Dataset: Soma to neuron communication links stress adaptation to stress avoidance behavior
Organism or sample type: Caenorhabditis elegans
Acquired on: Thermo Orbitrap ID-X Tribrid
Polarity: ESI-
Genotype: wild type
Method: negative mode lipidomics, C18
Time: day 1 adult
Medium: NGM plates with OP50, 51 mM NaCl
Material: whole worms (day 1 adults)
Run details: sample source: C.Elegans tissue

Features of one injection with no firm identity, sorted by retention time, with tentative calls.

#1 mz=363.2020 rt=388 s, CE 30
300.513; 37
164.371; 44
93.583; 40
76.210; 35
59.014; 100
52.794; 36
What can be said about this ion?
Composition C17H31O8-; not identified further. This scan alone may not settle the call. Much of the strong signal is not assigned to this ion. The spectrum may be mixed.

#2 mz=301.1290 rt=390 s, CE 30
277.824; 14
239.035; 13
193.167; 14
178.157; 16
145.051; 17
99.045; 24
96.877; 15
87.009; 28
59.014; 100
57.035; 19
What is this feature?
Ion formula probably C14H21O7-. Estimated probability 0.62. The spectrum may be mixed.
Annotated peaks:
- 57.035 C3H5O-
- 59.014 C2H3O2-
- 87.009 C3H3O3-
- 99.045 C5H7O2-
- 145.051 C6H9O4- loss of C8H12O3

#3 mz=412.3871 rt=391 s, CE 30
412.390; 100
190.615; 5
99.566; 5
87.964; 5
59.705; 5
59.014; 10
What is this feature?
Ion formula probably C26H51O3-. What was isolated is the M+1 isotope of that ion. The spectrum may be mixed.

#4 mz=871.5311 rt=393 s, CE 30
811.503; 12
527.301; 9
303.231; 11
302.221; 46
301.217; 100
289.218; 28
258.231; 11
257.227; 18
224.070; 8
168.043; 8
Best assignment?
A weak lead: PC 40:10, C48H76NO8P, [M+HCOO]-. What was isolated is the M+1 isotope of that ion. Estimated probability 0.61.

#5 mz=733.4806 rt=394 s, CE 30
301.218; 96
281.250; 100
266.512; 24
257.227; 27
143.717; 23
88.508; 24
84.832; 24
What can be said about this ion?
Ion C42H70O8P-, likely [M-H]- of C42H71O8P; structure open.

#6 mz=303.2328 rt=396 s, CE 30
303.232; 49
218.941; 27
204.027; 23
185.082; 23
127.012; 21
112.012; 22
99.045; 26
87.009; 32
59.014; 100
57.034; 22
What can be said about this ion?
Ion formula probably C20H31O2-. This scan alone may not settle the call. The spectrum may be mixed.

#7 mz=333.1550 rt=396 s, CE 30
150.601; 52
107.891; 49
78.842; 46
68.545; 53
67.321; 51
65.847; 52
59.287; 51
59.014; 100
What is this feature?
Composition C15H25O8-; not identified further. This scan alone may not settle the call. Much of the strong signal is not assigned to this ion.

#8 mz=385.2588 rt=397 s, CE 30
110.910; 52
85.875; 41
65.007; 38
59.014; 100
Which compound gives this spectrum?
Ion formula probably C21H37O6-. This scan alone may not settle the call. The spectrum may be mixed.

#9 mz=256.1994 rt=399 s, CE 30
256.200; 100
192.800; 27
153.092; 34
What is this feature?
Ion formula probably C15H27O3-. What was isolated is the M+1 isotope of that ion. Estimated probability 0.70. The spectrum may be mixed.

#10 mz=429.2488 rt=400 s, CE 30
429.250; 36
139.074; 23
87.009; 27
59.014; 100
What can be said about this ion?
Ion formula probably C22H37O8-. Estimated probability 0.62. The spectrum may be mixed.
Annotated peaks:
- 59.014 C2H3O2-
- 87.009 C3H3O3-
- 429.250 precursor

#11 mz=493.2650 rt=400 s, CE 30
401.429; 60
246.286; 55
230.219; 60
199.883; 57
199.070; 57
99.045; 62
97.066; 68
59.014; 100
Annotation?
Ion formula probably C23H41O11-. This ion alone may not settle the call. Much of the strong signal is not assigned to this ion.

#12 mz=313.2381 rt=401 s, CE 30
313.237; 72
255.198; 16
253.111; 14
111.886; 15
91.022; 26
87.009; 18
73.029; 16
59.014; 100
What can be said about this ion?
Ion formula probably C18H33O4-. Estimated probability 0.57. The spectrum may be mixed.
Annotated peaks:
- 59.014 C2H3O2-
- 73.029 C3H5O2-
- 87.009 C3H3O3-
- 313.237 precursor

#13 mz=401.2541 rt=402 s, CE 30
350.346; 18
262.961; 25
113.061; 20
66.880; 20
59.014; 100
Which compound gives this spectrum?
Ion formula probably C21H37O7-. Estimated probability 0.65. The spectrum may be mixed.
Annotated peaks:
- 59.014 C2H3O2-
- 113.061 C6H9O2-

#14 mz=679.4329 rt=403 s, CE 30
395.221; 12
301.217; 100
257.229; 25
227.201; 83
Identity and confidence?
Tentatively CCC=CCC=CCC=CCC=CCC=CCCCC(=O)OC(COC(=O)CCCCCCCCCCCCC)COP(=O)(O)OC or a related isomer (C38H65O8P, [M-H]-). Estimated probability 0.65.
Annotated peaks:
- 227.201 C14H27O2-
- 301.217 C20H29O2-
- 395.221 C18H36O7P-

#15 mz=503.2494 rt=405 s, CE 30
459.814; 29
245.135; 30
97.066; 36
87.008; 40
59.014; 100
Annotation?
Ion formula probably C24H39O11-. This ion alone may not settle the call. Estimated probability 0.68. The spectrum may be mixed.
Annotated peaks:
- 59.014 C2H3O2-
- 87.008 C3H3O3-
- 97.066 C6H9O-

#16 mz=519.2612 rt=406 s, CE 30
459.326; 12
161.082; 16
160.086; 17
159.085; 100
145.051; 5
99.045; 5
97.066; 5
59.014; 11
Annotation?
No confident formula. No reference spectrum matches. The spectrum may be mixed.

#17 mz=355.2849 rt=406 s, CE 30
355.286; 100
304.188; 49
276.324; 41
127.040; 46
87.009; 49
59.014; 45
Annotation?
Ion formula probably C21H39O4-. Estimated probability 0.82. The spectrum may be mixed.
Annotated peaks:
- 59.014 C2H3O2-
- 87.009 C3H3O3-
- 127.040 C6H7O3-
- 355.286 precursor

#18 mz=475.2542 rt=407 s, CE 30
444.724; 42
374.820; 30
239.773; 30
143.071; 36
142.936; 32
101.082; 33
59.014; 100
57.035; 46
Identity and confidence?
Ion formula probably C23H39O10-. This scan alone may not settle the call. Estimated probability 0.84. The spectrum may be mixed.
Annotated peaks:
- 57.035 C3H5O-
- 59.014 C2H3O2-
- 143.071 C7H11O3-

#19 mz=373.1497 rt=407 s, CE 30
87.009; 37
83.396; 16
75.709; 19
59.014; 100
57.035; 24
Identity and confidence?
Ion formula probably C17H25O9-. This scan alone may not settle the call. Estimated probability 0.88. The spectrum may be mixed.
Annotated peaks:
- 57.035 C3H5O-
- 59.014 C2H3O2-
- 87.009 C3H3O3-

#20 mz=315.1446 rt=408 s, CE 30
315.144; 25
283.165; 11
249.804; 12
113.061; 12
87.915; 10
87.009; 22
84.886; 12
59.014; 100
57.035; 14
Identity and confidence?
Ion formula probably C15H23O7-. Estimated probability 0.79.
Annotated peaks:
- 57.035 C3H5O-
- 59.014 C2H3O2-
- 87.009 C3H3O3-
- 113.061 C6H9O2-
- 315.144 precursor

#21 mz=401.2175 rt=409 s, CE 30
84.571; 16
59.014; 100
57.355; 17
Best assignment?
Composition C20H33O8-; not identified further. This scan alone may not settle the call. Estimated probability 0.98. The spectrum may be mixed.
Annotated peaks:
- 59.014 C2H3O2-

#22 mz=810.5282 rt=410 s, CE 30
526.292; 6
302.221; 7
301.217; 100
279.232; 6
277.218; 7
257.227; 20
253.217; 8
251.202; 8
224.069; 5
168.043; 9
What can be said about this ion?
Ion formula probably C44H77NO10P-. Likely class: Glycerophospholipids. Estimated probability 0.89. The spectrum may be mixed.
Annotated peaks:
- 168.043 C4H11NO4P-
- 224.069 C7H15NO5P-
- 251.202 C16H27O2-
- 253.217 C16H29O2-
- 257.227 C19H29-
- 277.218 C18H29O2-
- 279.232 C18H31O2-
- 301.217 C20H29O2-
- 526.292 C27H45NO7P-

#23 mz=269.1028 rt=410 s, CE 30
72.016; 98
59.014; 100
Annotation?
Ion formula probably C13H17O6-. This scan alone may not settle the call. Estimated probability 0.72. The spectrum may be mixed.
Annotated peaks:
- 59.014 C2H3O2-
Candidates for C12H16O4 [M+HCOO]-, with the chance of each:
- benzyl (2R)-2,3-dihydroxy-3-methylbutanoate, CC(C)(O)C(O)C(=O)OCc1ccccc1, p=0.11
- none of these, p=0.89

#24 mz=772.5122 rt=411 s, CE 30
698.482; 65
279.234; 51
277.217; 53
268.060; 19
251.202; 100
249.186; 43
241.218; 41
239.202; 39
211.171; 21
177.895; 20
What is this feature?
Ion formula probably C41H75NO10P-. Likely class: Glycerophospholipids. Estimated probability 0.82.
Annotated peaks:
- 211.171 C13H23O2-
- 239.202 C15H27O2-
- 241.218 C15H29O2-
- 249.186 C16H25O2-
- 251.202 C16H27O2-
- 277.217 C18H29O2-
- 279.234 C18H31O2-

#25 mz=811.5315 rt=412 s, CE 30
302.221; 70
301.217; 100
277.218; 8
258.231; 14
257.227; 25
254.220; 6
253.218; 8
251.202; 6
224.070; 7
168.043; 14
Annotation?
Ion formula probably C44H77NO10P-. Likely class: Glycerophospholipids. What was isolated is the M+1 isotope of that ion. Estimated probability 0.87. The spectrum may be mixed.

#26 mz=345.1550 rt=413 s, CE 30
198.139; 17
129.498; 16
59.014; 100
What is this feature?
Composition C16H25O8-; not identified further. This scan alone may not settle the call. Estimated probability 0.95.
Annotated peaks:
- 59.014 C2H3O2-

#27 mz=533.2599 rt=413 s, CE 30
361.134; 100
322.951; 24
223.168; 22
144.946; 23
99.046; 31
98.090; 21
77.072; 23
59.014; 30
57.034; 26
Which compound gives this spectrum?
Ion formula probably C25H41O12-. This ion alone may not settle the call. The spectrum may be mixed.

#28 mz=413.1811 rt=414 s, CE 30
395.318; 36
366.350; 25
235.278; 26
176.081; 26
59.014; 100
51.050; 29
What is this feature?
Ion formula probably C20H29O9-. This scan alone may not settle the call. Much of the strong signal is not assigned to this ion. The spectrum may be mixed.

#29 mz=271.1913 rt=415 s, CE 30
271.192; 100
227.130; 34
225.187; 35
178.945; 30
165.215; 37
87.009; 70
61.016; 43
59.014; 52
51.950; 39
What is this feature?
Ion formula probably C15H27O4-. The spectrum may be mixed.

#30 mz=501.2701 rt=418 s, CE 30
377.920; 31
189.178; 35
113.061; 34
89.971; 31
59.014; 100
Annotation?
Ion formula probably C25H41O10-. This ion alone may not settle the call. Estimated probability 0.67. The spectrum may be mixed.
Annotated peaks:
- 59.014 C2H3O2-
- 113.061 C6H9O2-

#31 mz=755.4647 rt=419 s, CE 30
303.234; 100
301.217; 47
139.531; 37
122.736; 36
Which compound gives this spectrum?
Composition C44H68O8P-; not identified further. This scan alone may not settle the call.

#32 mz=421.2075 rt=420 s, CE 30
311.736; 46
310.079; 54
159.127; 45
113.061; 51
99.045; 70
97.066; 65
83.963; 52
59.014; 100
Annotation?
Ion formula probably C19H33O10-. This scan alone may not settle the call. Estimated probability 0.76.
Annotated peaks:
- 59.014 C2H3O2-
- 97.066 C6H9O-
- 99.045 C5H7O2-
- 113.061 C6H9O2-

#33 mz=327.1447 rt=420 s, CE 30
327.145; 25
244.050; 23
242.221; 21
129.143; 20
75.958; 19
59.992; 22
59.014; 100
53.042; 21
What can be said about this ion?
Ion formula probably C16H23O7-. This scan alone may not settle the call. The spectrum may be mixed.

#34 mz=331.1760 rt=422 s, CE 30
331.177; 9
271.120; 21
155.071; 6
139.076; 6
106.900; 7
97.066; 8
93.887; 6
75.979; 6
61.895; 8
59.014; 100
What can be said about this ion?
Composition C16H27O7-; not identified further. This scan alone may not settle the call. Estimated probability 0.96. The spectrum may be mixed.
Annotated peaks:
- 59.014 C2H3O2-
- 97.066 C6H9O-
- 139.076 C8H11O2- loss of C8H16O5
- 155.071 C8H11O3- loss of C8H16O4
- 331.177 precursor
